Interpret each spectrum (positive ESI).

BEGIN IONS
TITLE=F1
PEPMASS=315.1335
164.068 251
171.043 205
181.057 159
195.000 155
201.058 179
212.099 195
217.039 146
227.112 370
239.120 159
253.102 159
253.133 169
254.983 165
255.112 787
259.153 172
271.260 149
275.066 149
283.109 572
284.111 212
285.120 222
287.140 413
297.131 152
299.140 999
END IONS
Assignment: C17H19N2O4+; most likely C17H18N2O4 as [M+H]+. No structure assigned. Retention 294 s.

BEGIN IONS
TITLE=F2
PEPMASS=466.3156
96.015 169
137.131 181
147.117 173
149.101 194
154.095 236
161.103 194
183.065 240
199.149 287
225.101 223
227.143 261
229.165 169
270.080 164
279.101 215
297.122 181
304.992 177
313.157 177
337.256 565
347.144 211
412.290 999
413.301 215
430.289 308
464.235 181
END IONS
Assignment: The ion is C26H44NO6+. Retention 294 s.

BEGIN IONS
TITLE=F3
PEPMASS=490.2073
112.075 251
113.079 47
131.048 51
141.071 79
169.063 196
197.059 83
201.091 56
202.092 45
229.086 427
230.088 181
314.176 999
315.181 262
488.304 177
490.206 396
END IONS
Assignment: C25H32NO9+; most likely C25H31NO9 as [M+H]+. No structure assigned. Retention 293 s.

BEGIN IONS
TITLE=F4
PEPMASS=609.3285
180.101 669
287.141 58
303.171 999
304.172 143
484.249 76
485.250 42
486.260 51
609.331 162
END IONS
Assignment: C33H45N4O7+; most likely C33H44N4O7 as [M+H]+. No structure assigned. Retention 299 s.

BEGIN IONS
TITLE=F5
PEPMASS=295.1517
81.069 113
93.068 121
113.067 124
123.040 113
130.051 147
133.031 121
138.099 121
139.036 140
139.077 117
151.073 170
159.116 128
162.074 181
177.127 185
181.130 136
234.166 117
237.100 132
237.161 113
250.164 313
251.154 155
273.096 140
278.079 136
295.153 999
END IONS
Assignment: Best ion formula, uncertain: C14H24NaO5+. This ion alone may not settle the call. Retention 295 s.

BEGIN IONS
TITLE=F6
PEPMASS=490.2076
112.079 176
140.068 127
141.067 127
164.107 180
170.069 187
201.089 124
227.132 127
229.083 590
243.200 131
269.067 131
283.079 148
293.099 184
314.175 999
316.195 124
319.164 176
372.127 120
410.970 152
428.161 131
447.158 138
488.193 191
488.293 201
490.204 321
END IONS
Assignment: Best ion formula, uncertain: C25H32NO9+. This scan alone may not settle the call. Retention 294 s.

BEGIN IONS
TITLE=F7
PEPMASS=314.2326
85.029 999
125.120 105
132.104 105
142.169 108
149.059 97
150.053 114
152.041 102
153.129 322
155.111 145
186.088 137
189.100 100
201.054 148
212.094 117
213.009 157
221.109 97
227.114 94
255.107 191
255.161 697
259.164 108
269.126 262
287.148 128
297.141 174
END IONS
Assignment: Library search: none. No confident formula. Retention 297 s.

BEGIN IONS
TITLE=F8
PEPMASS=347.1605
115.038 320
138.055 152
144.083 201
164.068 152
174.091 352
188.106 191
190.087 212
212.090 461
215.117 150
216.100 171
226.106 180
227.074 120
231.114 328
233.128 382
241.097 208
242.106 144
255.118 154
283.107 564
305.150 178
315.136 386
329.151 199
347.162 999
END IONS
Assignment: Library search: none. No confident formula. Neutral losses: C2H2O to 305.150. Small ions: 138.055 C7H8NO2+, 115.038 C5H7O3+. Retention 293 s.

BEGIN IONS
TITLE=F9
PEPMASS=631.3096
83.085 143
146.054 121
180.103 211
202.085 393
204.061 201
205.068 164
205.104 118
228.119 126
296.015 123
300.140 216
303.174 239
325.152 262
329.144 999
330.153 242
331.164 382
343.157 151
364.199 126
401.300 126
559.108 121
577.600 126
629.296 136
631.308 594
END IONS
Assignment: Best ion formula, uncertain: C33H44N4NaO7+. (p = 0.53). Retention 297 s.
Annotated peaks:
  m/z 631.308 precursor
  m/z 364.199 C20H27N3NaO2+
  m/z 343.157 C12H24N4NaO6+
  m/z 331.164 C18H23N2O4+
  m/z 329.144 C13H21N4O6+
  m/z 325.152 C17H22N2NaO3+
  m/z 303.174 C22H23O+
  m/z 204.061 C6H10N3O5+
  m/z 202.085 C10H10N4O+•
  m/z 83.085 C6H11+

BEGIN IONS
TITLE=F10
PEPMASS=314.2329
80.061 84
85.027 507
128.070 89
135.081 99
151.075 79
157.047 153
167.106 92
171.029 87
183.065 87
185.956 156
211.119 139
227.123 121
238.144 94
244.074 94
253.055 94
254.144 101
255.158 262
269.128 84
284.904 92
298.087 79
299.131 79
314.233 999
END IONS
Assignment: The ion is C17H32NO4+. This scan alone may not settle the call. Retention 298 s.

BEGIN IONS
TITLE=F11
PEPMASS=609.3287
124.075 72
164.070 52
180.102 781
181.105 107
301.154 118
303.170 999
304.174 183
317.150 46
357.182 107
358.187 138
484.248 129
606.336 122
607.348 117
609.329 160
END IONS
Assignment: C33H45N4O7+; most likely C33H44N4O7 as [M+H]+. No structure assigned. (p = 0.83). Retention 297 s.
Possible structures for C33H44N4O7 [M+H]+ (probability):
  CCC1=C(C)C(Cc2[nH]c(Cc3[nH]c(CC4NC(=O)C(C)=C4CCO)c(C)c3CCC(=O)O)c(CCC(=O)O)c2C)NC1=O, p=0.30
  CC=C1C(=O)NC(Cc2[nH]c(Cc3[nH]c(=CC4NC(=O)C(C)C4CC)c(=CO)c3CCC(=O)O)c(CCC(=O)O)c2C)C1C, p=0.04
  CCC1C(=O)NC(Cc2[nH]c(Cc3[nH]c(C=C4NC(=O)C(C)C4CC)c(C)c3CCC(=O)O)c(CCC(=O)O)c2C)C1=CO, p=0.04
  not listed, p=0.62
Annotated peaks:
  m/z 609.329 precursor
  m/z 484.248 C31H34NO4+
  m/z 358.187 C17H28NO7+
  m/z 357.182 C23H23N3O+•
  m/z 317.150 C17H21N2O4+
  m/z 303.170 C17H23N2O3+
  m/z 301.154 C17H21N2O3+
  m/z 180.102 C10H14NO2+
  m/z 164.070 C9H10NO2+
  m/z 124.075 C7H10NO+

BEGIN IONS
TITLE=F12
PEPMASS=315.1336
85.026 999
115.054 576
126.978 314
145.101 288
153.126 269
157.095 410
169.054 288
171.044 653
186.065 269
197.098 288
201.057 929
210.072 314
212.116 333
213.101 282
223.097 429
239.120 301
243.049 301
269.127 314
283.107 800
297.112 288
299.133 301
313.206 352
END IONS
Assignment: Best ion formula, uncertain: C17H19N2O4+. This scan alone may not settle the call. Retention 296 s.

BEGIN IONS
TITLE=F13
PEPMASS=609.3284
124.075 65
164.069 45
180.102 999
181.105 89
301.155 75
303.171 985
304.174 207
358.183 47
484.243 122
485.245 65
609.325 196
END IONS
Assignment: C33H45N4O7+; most likely C33H44N4O7 as [M+H]+. No structure assigned. Retention 298 s.

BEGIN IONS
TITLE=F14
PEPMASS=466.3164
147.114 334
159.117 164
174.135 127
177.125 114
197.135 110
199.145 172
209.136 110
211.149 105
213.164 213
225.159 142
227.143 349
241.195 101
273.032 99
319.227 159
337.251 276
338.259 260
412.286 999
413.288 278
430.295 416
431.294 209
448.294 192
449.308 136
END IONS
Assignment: The ion is C26H44NO6+. Retention 293 s.

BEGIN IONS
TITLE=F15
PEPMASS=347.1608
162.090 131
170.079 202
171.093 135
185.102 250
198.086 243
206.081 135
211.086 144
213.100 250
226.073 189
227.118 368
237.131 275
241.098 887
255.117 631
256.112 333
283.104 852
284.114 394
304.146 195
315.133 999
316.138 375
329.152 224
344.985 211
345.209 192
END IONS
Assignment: Best ion formula, uncertain: C18H23N2O5+. This scan alone may not settle the call. Retention 294 s.

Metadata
Organism: Homo sapiens
Instrument: maXis 4G
Preparation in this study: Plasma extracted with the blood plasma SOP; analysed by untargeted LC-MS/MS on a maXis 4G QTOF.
Material: blood plasma
Clinical group: healthy
Project: Nobel twin study blood plasma
Repository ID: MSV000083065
